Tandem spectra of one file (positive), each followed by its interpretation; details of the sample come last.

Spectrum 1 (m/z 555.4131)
96.081 115 C6H10N+
100.076 32
113.107 50 C6H13N2+
114.091 999 C6H12NO+
115.095 86
183.186 60 C11H23N2+
184.170 698 C11H22NO+
201.196 147 C11H25N2O+
209.165 187 C12H21N2O+
226.191 31
227.175 72 C12H23N2O2+
228.160 262 C12H22NO3+
296.269 71 C17H34N3O+
297.254 445 C17H33N2O2+
314.280 156 C17H36N3O2+
322.250 76 C18H32N3O2+
341.243 55 C18H33N2O4+
409.355 42
410.338 422 C23H44N3O3+
427.365 34
537.402 197 C29H53N4O5+ (H2O lost)
555.412 397 precursor
C29H55N4O6+; most likely C29H54N4O6 as [M+H]+. No structure assigned. A better scan would help confirm this. RT = 224 s.
Possible structures for C29H54N4O6 [M+H]+ (probability): CCCCC(=O)NCCCCCC(=O)NCCCCCC(=O)NCCCCCC(=O)NCCCCCC(=O)O (in silico) 0.11; none of these 0.89

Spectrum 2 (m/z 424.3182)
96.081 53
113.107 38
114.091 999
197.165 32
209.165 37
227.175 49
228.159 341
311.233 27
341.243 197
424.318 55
Fragments with one fitting formula: 114.091 C6H12NO+, 96.081 C6H10N+. Formula candidates: C23H42N3O4+ (score 0.34, explains 100%); C21H47NO5P+ (score 0.33, explains 60%). RT = 214 s

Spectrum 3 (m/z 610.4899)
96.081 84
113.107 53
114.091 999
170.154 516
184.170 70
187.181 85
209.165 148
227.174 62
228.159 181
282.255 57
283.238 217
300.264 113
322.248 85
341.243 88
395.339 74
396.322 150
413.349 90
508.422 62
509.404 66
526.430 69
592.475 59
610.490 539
Fragments with one fitting formula: 170.154 C10H20NO+, 114.091 C6H12NO+, 113.107 C6H13N2+, 96.081 C6H10N+. Formula candidates: C33H64N5O5+ (score 0.20, explains 93%). RT = 239 s

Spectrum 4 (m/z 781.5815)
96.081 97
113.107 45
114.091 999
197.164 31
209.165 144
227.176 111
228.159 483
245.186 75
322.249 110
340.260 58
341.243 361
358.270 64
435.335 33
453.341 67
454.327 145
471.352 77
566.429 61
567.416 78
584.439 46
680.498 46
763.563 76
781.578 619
Fragments with one fitting formula: 114.091 C6H12NO+, 96.081 C6H10N+. RT = 222 s

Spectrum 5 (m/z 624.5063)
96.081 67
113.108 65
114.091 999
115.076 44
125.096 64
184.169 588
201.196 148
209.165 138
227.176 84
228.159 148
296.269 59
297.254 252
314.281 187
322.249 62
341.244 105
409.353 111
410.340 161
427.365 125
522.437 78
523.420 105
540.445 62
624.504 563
Fragments with one fitting formula: 114.091 C6H12NO+, 113.108 C6H13N2+, 96.081 C6H10N+. RT = 255 s

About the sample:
Study organism: Homo sapiens
MS platform: Q Exactive
Preparation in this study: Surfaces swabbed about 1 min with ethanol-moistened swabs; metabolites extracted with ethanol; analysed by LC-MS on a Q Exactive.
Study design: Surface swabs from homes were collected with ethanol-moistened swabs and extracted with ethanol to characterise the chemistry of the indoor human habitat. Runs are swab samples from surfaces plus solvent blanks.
Extract: ethanol
Setting: house
Material: surface swab
Title: Homechem LCMS data
